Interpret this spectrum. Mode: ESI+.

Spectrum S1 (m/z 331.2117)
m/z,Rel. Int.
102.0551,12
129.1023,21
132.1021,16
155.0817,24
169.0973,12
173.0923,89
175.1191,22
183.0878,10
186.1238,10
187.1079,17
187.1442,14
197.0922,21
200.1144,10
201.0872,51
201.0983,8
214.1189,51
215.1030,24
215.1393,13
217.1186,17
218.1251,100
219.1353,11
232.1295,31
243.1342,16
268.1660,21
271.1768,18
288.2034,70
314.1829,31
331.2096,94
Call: Fragments with one fitting formula: 169.0973 C8H13N2O2+, 155.0817 C7H11N2O2+, 132.1021 C6H14NO2+, 102.0551 C4H8NO2+. RT 64 s.

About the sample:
Organism or sample type: Paraburkholderia sp. GV052
MS platform: Q Exactive
Study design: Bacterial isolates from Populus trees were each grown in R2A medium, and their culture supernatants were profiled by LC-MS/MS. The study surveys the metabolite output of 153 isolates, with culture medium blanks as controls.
Strain: Paraburkholderia sp. GV052
Material: culture supernatant
Method: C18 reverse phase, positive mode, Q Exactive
Medium: R2A
Extract: methanol-water (1:1)
Study: Populus trees 153 microbial isolates
